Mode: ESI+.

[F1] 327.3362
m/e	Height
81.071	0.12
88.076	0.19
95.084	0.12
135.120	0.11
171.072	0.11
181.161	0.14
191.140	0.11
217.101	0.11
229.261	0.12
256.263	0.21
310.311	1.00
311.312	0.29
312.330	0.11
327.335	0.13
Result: Fragments: 310.311 C20H40NO+, 256.263 C16H34NO+. Likely formula C20H42N2O ([M+H]+, ion C20H43N2O+). Confidence 0.79. Retention time: 6.8 min.
Ranked candidates for C20H42N2O [M+H]+: 0.13 N-(2-aminoethyl)octadecanamide, CCCCCCCCCCCCCCCCCC(=O)NCCN | 0.09 palmitoylputrescine, CCCCCCCCCCCCCCCC(=O)NCCCCN | 0.04 4-amino-N-hexadecylbutanamide, CCCCCCCCCCCCCCCCNC(=O)CCCN | 0.03 CCCCCCCCCCCCCCCCC(=O)NCCCN (in silico) | 0.71 none of these

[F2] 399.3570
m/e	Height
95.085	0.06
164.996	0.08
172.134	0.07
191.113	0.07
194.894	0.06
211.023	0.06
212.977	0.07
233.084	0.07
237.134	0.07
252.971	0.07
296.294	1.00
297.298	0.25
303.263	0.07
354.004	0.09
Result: Main product ions: 303.263 C16H35N2O3+, 296.294 C19H38NO+, 95.085 C7H11+. Likely formula C23H46N2O3 ([M+H]+, ion C23H47N2O3+). Confidence 0.77. Retention time: 6.7 min.
Ranked candidates for C23H46N2O3 [M+H]+: 0.50 pendecamaine, CCCCCCCCCCCCCCCC(=O)NCCC[N+](C)(C)CC(=O)[O-] | 0.50 none of these

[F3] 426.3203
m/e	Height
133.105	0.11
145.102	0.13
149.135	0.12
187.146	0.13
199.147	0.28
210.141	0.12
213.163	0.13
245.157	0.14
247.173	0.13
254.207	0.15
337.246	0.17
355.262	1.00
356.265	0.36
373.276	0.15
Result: Assigned ions: 373.276 C24H37O3+, 355.262 C24H35O2+, 213.163 C16H21+, 199.147 C15H19+, 145.102 C11H13+. Tentatively cholic acid, CC(CCC(=O)O)C1CCC2C3C(O)CC4CC(O)CCC4(C)C3CC(O)C12C or a related isomer (C24H40O5, [M+NH4]+). Confidence 0.57. Retention time: 5.5 min.
Ranked candidates for C24H40O5 [M+NH4]+: 0.30 1,3,12-Trihydroxycholan-24-oic acid, CC(CCC(=O)O)C1CCC2C3CCC4CC(O)CC(O)C4(C)C3CC(O)C12C | 0.22 cholic acid, CC(CCC(=O)O)C1CCC2C3C(O)CC4CC(O)CCC4(C)C3CC(O)C12C | 0.04 Muricholic acid, CC(CCC(=O)O)C1CCC2C3C(O)C(O)C4CC(O)CCC4(C)C3CCC12C | 0.44 none of these

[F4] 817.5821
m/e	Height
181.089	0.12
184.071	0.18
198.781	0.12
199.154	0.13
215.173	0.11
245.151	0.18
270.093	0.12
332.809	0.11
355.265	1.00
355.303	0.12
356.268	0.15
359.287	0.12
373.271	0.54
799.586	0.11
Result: Fragment formulas: 373.271 C24H37O3+, 355.265 C24H35O2+. Best ion formula, uncertain: C48H81O10+. Confidence 0.81. Retention time: 5.5 min.

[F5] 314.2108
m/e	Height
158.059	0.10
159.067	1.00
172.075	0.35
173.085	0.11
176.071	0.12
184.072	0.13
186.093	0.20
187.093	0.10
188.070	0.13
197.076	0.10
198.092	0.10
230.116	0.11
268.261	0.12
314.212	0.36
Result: Fragment formulas: 230.116 C14H16NO2+, 198.092 C13H12NO+, 188.070 C11H10NO2+, 176.071 C10H10NO2+, 172.075 C11H10NO+, 158.059 C10H8NO+. Likely formula C20H27NO2 ([M+H]+, ion C20H28NO2+). Class: Quinolines and derivatives. Confidence 0.82. Retention time: 6.6 min.
Ranked candidates for C20H27NO2 [M+H]+: 0.07 1-hydroxy-2-[(Z)-undec-4-enyl]quinolin-4-one, CCCCCCC=CCCCc1cc(=O)c2ccccc2n1O | 0.04 2-((Z)-undec-4'-enyl)-4-hydroxyquinoline N-oxide, CCCCCCC=CCCCc1cc(O)c2ccccc2[n+]1[O-] | 0.03 CCCCCCCC1OC1CCc1cc(=O)c2ccccc2[nH]1 (in silico) | 0.86 none of these

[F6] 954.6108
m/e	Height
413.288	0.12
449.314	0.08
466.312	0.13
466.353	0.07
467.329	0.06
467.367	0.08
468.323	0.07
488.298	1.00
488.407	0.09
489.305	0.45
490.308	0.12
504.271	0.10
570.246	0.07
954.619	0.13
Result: Composition C52H86N2NaO12+; not identified further. The selected precursor is its M+1 isotope peak. Confidence 0.97. Retention time: 5.1 min.

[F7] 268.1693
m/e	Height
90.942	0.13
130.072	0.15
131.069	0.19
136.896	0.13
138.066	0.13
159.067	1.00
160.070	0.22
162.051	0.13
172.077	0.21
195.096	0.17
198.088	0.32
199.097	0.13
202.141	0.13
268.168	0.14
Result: Best ion formula, uncertain: C18H22NO+. Some main peaks are unassigned, so the spectrum may be mixed. Retention time: 5.4 min.

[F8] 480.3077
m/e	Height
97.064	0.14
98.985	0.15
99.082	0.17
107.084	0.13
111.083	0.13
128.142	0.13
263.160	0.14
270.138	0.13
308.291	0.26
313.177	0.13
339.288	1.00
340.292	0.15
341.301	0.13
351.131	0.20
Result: Peaks explained: 339.288 C21H39O3+, 98.985 H4O4P+, 97.064 C6H9O+. Composition C23H47NO7P+; not identified further. Retention time: 6.9 min.

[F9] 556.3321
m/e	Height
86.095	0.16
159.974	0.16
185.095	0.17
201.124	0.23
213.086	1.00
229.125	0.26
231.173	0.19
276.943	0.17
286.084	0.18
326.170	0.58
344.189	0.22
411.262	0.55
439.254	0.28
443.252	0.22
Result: Best ion formula, uncertain: C26H46N5O8+. A better scan would help confirm this. Confidence 0.79. Retention time: 3.8 min.

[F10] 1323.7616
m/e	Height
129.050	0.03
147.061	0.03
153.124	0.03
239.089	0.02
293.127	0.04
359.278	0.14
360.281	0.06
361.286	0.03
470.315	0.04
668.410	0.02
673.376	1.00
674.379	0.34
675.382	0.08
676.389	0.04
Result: Best ion formula, uncertain: C64H116NaO26+. This ion alone may not settle the call. Some main peaks are unassigned, so the spectrum may be mixed. Retention time: 7.0 min.

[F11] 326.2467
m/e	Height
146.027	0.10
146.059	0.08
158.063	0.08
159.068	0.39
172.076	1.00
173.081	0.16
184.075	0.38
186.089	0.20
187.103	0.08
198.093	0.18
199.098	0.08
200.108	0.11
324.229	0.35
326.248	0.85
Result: Candidate ion formulas, none certain: C22H32NO+ (score 0.61, explains 52%). If right, neutral C22H31NO, [M+H]+. Under C22H32NO+: main product ions: 200.108 C13H14NO+, 184.075 C12H10NO+, 172.076 C11H10NO+, 146.059 C9H8NO+. Retention time: 7.2 min.

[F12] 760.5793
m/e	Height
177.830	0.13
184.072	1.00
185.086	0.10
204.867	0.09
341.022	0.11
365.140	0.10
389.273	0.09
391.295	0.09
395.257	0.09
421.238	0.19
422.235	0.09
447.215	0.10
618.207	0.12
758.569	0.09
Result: Tentatively the lipid PC 34:1 (C42H82NO8P, [M+H]+). A better scan would help confirm this. Confidence 0.64. Retention time: 7.2 min.

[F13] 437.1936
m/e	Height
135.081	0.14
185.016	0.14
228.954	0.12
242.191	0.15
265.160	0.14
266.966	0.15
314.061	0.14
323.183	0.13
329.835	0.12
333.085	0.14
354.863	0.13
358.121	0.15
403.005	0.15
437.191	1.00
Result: Best ion formula, uncertain: C24H30NaO6+. A better scan would help confirm this. Some main peaks are unassigned, so the spectrum may be mixed. Retention time: 6.1 min.

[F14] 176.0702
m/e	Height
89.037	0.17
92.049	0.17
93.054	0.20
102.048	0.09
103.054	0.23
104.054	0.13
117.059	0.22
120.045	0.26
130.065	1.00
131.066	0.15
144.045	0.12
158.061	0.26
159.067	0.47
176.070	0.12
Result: Fragments: 144.045 C9H6NO+, 130.065 C9H8N+, 120.045 C7H6NO+, 103.054 C8H7+, 92.049 C6H6N+. Likely formula C10H9NO2 ([M+H]+, ion C10H10NO2+). Confidence 0.83. Retention time: 3.2 min.

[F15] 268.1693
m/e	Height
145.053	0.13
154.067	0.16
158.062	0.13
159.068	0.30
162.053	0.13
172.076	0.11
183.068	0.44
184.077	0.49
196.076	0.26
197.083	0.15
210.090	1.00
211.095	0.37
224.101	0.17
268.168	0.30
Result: Candidate ion formulas, none certain: C18H22NO+ (score 0.93, explains 58%). If right, neutral C18H21NO, [M+H]+. Under C18H22NO+: main product ions: 210.090 C14H12NO+, 184.077 C12H10NO+. Retention time: 5.9 min.

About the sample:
Organism or sample type: Pseudomonas aeruginosa
Acquired on: maXis
This injection: treatment: bicarbonate; strain: PACF09
Project: Bicarbonate and Pseudomonas 3D
